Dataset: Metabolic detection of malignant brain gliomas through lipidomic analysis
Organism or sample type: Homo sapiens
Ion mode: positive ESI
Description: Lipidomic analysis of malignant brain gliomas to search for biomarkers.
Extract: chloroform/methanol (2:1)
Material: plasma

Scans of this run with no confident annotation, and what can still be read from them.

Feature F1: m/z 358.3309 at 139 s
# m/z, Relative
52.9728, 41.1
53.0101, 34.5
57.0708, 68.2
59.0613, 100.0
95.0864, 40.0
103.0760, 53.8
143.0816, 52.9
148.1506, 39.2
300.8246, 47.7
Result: Tentative composition C21H44NO3+.

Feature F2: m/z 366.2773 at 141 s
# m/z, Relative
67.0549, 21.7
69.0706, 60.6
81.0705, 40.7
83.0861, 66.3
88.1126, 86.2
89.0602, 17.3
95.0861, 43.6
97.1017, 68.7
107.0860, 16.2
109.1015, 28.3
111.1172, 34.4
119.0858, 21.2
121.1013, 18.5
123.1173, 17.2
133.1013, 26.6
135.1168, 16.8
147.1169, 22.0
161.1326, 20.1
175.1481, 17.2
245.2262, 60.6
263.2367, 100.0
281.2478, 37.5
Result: Tentative composition C19H41ClNO3+. Another ion of the same compound would help confirm this.
Peak assignments: 67.0549 C5H7+ | 69.0706 C5H9+ | 81.0705 C6H9+ | 83.0861 C6H11+ | 95.0861 C7H11+ | 97.1017 C7H13+ | 107.0860 C8H11+ | 109.1015 C8H13+ | 111.1172 C8H15+ | 119.0858 C9H11+ | 121.1013 C9H13+ | 123.1173 C9H15+ | 133.1013 C10H13+ | 135.1168 C10H15+ | 147.1169 C11H15+ | 161.1326 C12H17+ | 175.1481 C13H19+ (C6H22ClNO3 lost)

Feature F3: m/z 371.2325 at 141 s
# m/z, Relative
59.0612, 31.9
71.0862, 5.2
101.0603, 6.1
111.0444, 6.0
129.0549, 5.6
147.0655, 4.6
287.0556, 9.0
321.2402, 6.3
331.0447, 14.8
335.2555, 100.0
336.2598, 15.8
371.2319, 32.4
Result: Ion C19H37ClNaO3+, likely [M+Na]+ of C19H37ClO3; structure open. A better scan would help confirm this.
Peak assignments: 71.0862 C5H11+ | 101.0603 C5H9O2+ | 321.2402 C18H34NaO3+ (CH3Cl lost) | 335.2555 C19H36NaO3+ (HCl lost) | 371.2319 C19H37ClNaO3+ precursor
Chance of each structure for C19H37ClO3 [M+Na]+: 9% methyl 9-chloro-10-hydroxyoctadecanoate, CCCCCCCCC(O)C(Cl)CCCCCCCC(=O)OC | 8% methyl 10-chloro-9-hydroxyoctadecanoate, CCCCCCCCC(Cl)C(O)CCCCCCCC(=O)OC | 6% (3-chloro-2-hydroxypropyl) hexadecanoate, CCCCCCCCCCCCCCCC(=O)OCC(O)CCl | 5% methyl 11-chloro-12-hydroxyoctadecanoate, CCCCCCC(O)C(Cl)CCCCCCCCCC(=O)OC | 4% methyl 12-chloro-11-hydroxyoctadecanoate, CCCCCCC(Cl)C(O)CCCCCCCCCC(=O)OC | 68% something else

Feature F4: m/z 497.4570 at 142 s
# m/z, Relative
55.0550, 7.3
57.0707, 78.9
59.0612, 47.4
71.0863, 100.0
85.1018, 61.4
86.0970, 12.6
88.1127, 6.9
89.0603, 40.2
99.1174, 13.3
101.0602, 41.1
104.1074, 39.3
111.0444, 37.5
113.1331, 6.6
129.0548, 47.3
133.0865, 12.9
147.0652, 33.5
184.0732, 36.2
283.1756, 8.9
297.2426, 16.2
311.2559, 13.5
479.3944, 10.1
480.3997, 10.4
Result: Low-mass fragments fit 113.1331 C8H17+, 104.1074 C5H14NO+, 99.1174 C7H15+, 89.0603 C4H9O2+, 88.1127 C5H14N+, 86.0970 C5H12N+, 85.1018 C6H13+, 71.0863 C5H11+, 59.0612 C2H7N2+, 57.0707 C4H9+, 55.0550 C4H7+.

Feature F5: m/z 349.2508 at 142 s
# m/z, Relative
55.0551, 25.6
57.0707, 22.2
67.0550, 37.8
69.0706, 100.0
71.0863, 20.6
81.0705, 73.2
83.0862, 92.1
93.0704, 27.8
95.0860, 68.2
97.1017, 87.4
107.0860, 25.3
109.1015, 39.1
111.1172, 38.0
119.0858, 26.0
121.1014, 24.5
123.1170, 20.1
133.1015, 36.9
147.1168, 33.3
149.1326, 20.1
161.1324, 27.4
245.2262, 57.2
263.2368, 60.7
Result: Ion C19H38ClO3+, likely [M+H]+ of C19H37ClO3; structure open. Another ion of the same compound would help confirm this.
Peak assignments: 55.0551 C4H7+ | 57.0707 C4H9+ | 67.0550 C5H7+ | 69.0706 C5H9+ | 71.0863 C5H11+ | 81.0705 C6H9+ | 83.0862 C6H11+ | 93.0704 C7H9+ | 95.0860 C7H11+ | 97.1017 C7H13+ | 107.0860 C8H11+ | 109.1015 C8H13+ | 111.1172 C8H15+ | 119.0858 C9H11+ | 121.1014 C9H13+ | 123.1170 C9H15+ | 133.1015 C10H13+ | 147.1168 C11H15+ | 149.1326 C11H17+ | 161.1324 C12H17+ (C7H21ClO3 lost) | 245.2262 C18H29+ (CH9ClO3 lost) | 263.2368 C18H31O+ (CH7ClO2 lost)

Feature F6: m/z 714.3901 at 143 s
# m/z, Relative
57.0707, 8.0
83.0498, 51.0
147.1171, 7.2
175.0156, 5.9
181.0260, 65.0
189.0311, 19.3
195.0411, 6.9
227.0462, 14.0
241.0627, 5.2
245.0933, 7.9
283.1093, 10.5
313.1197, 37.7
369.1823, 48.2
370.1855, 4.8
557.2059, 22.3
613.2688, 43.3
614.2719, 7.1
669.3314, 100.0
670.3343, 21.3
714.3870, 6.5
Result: Low-mass fragments fit 147.1171 C11H15+, 83.0498 C5H7O+, 57.0707 C4H9+.

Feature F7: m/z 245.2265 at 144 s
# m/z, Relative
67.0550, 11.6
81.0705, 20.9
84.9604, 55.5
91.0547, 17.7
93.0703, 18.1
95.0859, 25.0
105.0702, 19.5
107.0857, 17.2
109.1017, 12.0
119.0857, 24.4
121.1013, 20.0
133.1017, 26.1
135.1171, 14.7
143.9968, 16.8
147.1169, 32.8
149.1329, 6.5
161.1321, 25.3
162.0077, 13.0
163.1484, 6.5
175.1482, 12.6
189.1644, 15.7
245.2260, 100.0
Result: Composition C18H29+; not identified further.
Peak assignments: 67.0550 C5H7+ (C13H22 lost) | 81.0705 C6H9+ (C12H20 lost) | 91.0547 C7H7+ (C11H22 lost) | 93.0703 C7H9+ (C11H20 lost) | 95.0859 C7H11+ (C11H18 lost) | 105.0702 C8H9+ (C10H20 lost) | 107.0857 C8H11+ (C10H18 lost) | 109.1017 C8H13+ (C10H16 lost) | 119.0857 C9H11+ (C9H18 lost) | 121.1013 C9H13+ (C9H16 lost) | 133.1017 C10H13+ (C8H16 lost) | 135.1171 C10H15+ (C8H14 lost) | 147.1169 C11H15+ (C7H14 lost) | 149.1329 C11H17+ (C7H12 lost) | 161.1321 C12H17+ (C6H12 lost) | 163.1484 C12H19+ (C6H10 lost) | 175.1482 C13H19+ (C5H10 lost) | 189.1644 C14H21+ (C4H8 lost) | 245.2260 C18H29+ precursor
Chance of each structure for C18H30O [M+H-H2O]+: 44% octadeca-7,9,12,15-tetraen-6-ol, CCC=CCC=CCC=CC=CC(O)CCCCC | 6% octadeca-3,6,10,12-tetraen-9-ol, CCC=CCC=CCC(O)C=CC=CCCCCC | 4% octadeca-4,6,9,12-tetraen-3-ol, CCCCCC=CCC=CCC=CC=CC(O)CC | 46% something else

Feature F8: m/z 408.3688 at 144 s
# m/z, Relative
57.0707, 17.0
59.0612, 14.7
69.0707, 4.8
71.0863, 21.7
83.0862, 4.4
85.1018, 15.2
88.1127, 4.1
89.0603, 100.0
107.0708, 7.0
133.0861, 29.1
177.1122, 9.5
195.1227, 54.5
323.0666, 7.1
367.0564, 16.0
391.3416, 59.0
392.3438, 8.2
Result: Tentatively 2-[2-[2-(2-tetradecoxyethoxy)ethoxy]ethoxy]ethanol, CCCCCCCCCCCCCCOCCOCCOCCOCCO or a related isomer (C22H46O5, [M+NH4]+). Likely class: Organooxygen compounds.
Peak assignments: 57.0707 C4H9+ | 69.0707 C5H9+ | 71.0863 C5H11+ | 83.0862 C6H11+ | 85.1018 C6H13+ | 107.0708 C4H11O3+ | 195.1227 C8H19O5+ | 391.3416 C22H47O5+ (NH3 lost)
Chance of each structure for C22H46O5 [M+NH4]+: 68% 2-[2-[2-(2-tetradecoxyethoxy)ethoxy]ethoxy]ethanol, CCCCCCCCCCCCCCOCCOCCOCCOCCO | 32% something else

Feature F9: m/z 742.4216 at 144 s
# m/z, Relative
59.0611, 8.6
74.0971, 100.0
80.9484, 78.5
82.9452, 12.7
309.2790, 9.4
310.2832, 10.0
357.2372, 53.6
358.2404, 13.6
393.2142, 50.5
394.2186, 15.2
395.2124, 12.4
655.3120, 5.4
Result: Low-mass fragments fit 74.0971 C4H12N+, 59.0611 C2H7N2+.

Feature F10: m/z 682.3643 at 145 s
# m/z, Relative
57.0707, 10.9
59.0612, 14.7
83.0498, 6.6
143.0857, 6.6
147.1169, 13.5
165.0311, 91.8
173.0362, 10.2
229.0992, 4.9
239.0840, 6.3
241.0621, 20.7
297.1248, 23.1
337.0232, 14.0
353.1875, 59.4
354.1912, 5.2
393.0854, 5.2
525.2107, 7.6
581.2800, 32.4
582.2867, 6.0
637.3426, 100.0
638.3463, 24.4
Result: Low-mass fragments fit 147.1169 C11H15+, 143.0857 C11H11+, 83.0498 C5H7O+, 59.0612 C2H7N2+, 57.0707 C4H9+.

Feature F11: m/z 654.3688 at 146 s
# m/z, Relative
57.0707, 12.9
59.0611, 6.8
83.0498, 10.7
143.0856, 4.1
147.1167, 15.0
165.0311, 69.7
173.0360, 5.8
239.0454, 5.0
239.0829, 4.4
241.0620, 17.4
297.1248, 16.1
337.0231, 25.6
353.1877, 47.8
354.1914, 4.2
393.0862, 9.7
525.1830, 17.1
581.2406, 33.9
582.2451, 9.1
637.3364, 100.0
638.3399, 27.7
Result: Low-mass fragments fit 147.1167 C11H15+, 83.0498 C5H7O+, 59.0611 C2H7N2+, 57.0707 C4H9+.

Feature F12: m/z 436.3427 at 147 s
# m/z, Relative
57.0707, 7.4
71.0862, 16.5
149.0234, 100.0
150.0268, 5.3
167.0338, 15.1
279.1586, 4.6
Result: Ion C26H46NO4+, likely [M+NH4]+ of C26H42O4; structure open. Likely class: Benzene and substituted derivatives.
Peak assignments: 57.0707 C4H9+ | 71.0862 C5H11+ | 149.0234 C8H5O3+ | 167.0338 C8H7O4+ | 279.1586 C16H23O4+ (C10H23N lost)
Chance of each structure for C26H42O4 [M+NH4]+: 11% Dinonyl phthalate, CCCCCCCCCOC(=O)c1ccccc1C(=O)OCCCCCCCCC | 5% Octyl decyl phthalate, CCCCCCCCCCOC(=O)c1ccccc1C(=O)OCCCCCCCC | 4% 1-O-heptyl 2-O-undecyl benzene-1,2-dicarboxylate, CCCCCCCCCCCOC(=O)c1ccccc1C(=O)OCCCCCCC | 3% bis(2-ethylheptyl) benzene-1,2-dicarboxylate, CCCCCC(CC)COC(=O)c1ccccc1C(=O)OCC(CC)CCCCC | 77% something else

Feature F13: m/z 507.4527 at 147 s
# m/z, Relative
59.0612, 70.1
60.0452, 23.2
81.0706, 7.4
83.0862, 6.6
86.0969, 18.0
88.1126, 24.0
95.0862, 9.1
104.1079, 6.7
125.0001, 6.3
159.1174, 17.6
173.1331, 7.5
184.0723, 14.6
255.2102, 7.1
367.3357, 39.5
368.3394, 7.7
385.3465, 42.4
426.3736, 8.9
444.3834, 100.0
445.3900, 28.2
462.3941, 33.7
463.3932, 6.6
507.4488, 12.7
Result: Formula candidates: C31H59N2O3+ 0.14. Low-mass fragments fit 173.1331 C13H17+, 159.1174 C12H15+, 104.1079 C5H14NO+, 95.0862 C7H11+, 88.1126 C5H14N+, 86.0969 C5H12N+, 83.0862 C6H11+, 81.0706 C6H9+, 60.0452 C2H6NO+, 59.0612 C2H7N2+.

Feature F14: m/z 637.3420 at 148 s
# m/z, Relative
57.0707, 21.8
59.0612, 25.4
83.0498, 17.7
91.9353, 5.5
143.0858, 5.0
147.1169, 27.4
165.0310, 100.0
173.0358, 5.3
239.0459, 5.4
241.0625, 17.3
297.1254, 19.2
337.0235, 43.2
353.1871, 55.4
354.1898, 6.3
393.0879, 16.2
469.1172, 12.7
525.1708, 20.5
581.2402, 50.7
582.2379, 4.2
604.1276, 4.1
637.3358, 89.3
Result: Low-mass fragments fit 147.1169 C11H15+, 83.0498 C5H7O+, 59.0612 C2H7N2+, 57.0707 C4H9+.

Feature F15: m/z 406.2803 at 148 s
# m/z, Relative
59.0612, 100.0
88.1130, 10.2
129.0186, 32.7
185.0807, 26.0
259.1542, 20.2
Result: Tentative composition C20H40NO7+. Some main peaks are unassigned, so the spectrum may be mixed.

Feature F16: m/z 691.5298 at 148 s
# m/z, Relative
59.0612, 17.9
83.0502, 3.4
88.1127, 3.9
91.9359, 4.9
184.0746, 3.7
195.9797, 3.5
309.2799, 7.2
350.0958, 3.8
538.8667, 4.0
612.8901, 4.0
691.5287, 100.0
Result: Low-mass fragments fit 88.1127 C5H14N+, 83.0502 C5H7O+, 59.0612 C2H7N2+.

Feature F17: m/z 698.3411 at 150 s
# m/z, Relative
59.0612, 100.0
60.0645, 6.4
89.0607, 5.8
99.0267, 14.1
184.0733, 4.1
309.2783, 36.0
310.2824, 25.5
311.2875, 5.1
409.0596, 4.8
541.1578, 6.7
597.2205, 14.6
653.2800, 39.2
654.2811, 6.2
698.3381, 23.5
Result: Low-mass fragments fit 89.0607 C4H9O2+, 59.0612 C2H7N2+.

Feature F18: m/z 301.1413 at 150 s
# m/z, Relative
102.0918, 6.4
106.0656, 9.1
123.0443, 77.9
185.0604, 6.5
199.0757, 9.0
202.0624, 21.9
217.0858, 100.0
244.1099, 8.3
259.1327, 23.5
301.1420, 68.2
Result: Mass differences fit C2H2O to 259.1327. Low-mass fragments fit 106.0656 C7H8N+.

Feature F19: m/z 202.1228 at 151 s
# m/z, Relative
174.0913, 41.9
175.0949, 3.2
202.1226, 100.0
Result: Tentatively 6-ethoxy-2,4-dimethylquinoline, CCOc1ccc2nc(C)cc(C)c2c1 (C13H15NO, [M+H]+).
Peak assignments: 174.0913 C11H12NO+ (C2H4 lost) | 202.1226 C13H16NO+ precursor
Chance of each structure for C13H15NO [M+H]+: 67% 6-ethoxy-2,4-dimethylquinoline, CCOc1ccc2nc(C)cc(C)c2c1 | 33% something else

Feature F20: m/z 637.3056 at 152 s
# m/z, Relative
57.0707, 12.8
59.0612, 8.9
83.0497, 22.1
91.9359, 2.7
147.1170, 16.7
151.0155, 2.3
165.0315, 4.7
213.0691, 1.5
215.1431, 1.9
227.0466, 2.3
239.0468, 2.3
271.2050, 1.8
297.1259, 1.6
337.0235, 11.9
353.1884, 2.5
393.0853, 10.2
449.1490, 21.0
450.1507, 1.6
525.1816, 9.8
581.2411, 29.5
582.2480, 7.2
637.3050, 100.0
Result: Tentative composition C33H51O8P2+.
Peak assignments: 57.0707 C4H9+ | 83.0497 C5H7O+ | 147.1170 C11H15+ | 151.0155 C4H8O4P+ | 165.0315 C5H10O4P+ | 215.1431 C15H19O+ | 227.0466 C10H12O4P+ | 239.0468 C11H12O4P+ | 271.2050 C19H27O+ | 297.1259 C15H22O4P+ | 337.0235 C11H15O8P2+ | 353.1884 C19H30O4P+ | 393.0853 C15H23O8P2+ | 449.1490 C19H31O8P2+ (C14H20 lost) | 525.1816 C25H35O8P2+ (C8H16 lost) | 581.2411 C29H43O8P2+ (C4H8 lost) | 637.3050 C33H51O8P2+ precursor
Chance of each structure for C33H50O8P2 [M+H]+: 43% CC(C)(C)c1ccc(OP2(=O)OCC3(CO2)COP(=O)(Oc2ccc(C(C)(C)C)cc2C(C)(C)C)OC3)c(C(C)(C)C)c1 | 57% something else

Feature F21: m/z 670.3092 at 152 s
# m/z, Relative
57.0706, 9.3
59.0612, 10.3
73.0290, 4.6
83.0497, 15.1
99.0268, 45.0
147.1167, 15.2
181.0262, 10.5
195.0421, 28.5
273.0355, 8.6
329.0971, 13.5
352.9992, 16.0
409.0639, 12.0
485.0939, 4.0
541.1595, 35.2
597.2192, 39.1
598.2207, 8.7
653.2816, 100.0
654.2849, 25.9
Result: Low-mass fragments fit 147.1167 C11H15+, 83.0497 C5H7O+, 59.0612 C2H7N2+, 57.0706 C4H9+.

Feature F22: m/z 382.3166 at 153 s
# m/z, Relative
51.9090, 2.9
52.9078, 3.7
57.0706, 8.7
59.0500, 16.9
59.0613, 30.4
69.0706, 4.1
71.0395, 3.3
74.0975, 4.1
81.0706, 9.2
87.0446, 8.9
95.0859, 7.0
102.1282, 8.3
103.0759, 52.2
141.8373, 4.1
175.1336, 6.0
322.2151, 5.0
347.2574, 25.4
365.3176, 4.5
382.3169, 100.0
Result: Formula candidates: C20H40N5O2+ 0.33. Low-mass fragments fit 102.1282 C6H16N+, 95.0859 C7H11+, 87.0446 C4H7O2+, 81.0706 C6H9+, 74.0975 C4H12N+, 69.0706 C5H9+, 59.0613 C2H7N2+, 59.0500 C3H7O+, 57.0706 C4H9+.
